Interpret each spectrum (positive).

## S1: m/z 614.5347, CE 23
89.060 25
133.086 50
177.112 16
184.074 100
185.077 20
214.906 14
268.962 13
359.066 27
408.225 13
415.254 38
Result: No formula scored well. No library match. Retention 5.0 min.

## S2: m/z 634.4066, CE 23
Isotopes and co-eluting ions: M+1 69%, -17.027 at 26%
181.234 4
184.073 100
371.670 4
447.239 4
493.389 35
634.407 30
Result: Losses from the precursor: C2H8NO4P to 493.389. Ion formula C32H61NO9P+; adduct and structure open. A better scan would help confirm this. Estimated probability 0.96. Retention 5.0 min.

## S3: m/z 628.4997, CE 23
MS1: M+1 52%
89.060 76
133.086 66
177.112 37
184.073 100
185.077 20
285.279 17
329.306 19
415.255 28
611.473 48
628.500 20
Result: Losses from the precursor: NH3 to 611.473. No formula scored well. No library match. Retention 5.0 min.

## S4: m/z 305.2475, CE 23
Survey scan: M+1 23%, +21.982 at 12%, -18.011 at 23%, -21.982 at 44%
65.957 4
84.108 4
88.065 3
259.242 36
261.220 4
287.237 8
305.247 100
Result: Losses from the precursor: H2O to 287.237, CH2O2 to 259.242. Assigned ions: 287.237 C20H31O+, 259.242 C19H31+. Ion C20H33O2+, likely [M+H]+ of C20H32O2; structure open. Estimated probability 0.81. Retention 5.0 min.
Candidates for C20H32O2 [M+H]+, with the chance of each: 7% 8-Abietenic acid, CC(C)C1CCC2=C(CCC3C(C)(C(=O)O)CCCC23C)C1 | 3% CCC1(C)C=C2CCC3C(C)(C(=O)O)CCCC3(C)C2CC1 | 90% something else

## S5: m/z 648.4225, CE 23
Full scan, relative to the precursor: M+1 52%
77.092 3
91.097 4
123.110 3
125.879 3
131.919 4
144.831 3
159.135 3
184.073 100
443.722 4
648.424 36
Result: Ion formula probably C33H63NO9P+. A better scan would help confirm this. Estimated probability 0.81. Retention 5.0 min.

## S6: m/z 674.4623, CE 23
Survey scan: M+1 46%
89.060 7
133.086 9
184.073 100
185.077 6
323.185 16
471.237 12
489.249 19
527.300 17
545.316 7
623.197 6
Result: No formula scored well. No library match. Retention 5.0 min.

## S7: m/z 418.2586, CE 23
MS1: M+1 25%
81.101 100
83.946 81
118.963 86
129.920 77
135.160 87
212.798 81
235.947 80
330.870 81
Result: Ion formula probably C24H36NO5+. This ion alone may not settle the call. Some main peaks are unassigned, so the spectrum may be mixed. Retention 5.0 min.

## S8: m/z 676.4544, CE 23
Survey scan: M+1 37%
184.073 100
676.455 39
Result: Ion formula probably C35H67NO9P+. Retention 5.0 min.

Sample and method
Organism: Homo sapiens
MS platform: Thermo Orbitrap Exploris 240
Study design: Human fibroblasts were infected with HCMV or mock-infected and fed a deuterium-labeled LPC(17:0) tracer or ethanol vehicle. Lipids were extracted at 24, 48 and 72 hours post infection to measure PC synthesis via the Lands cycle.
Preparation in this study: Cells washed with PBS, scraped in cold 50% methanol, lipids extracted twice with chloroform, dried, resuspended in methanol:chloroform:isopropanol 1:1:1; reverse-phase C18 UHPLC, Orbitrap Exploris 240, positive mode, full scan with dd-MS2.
Strain: HFF-hTERT fibroblasts
Time: 24 hours post infection
Treatment: mock infection
Material: cultured fibroblast cells
Title: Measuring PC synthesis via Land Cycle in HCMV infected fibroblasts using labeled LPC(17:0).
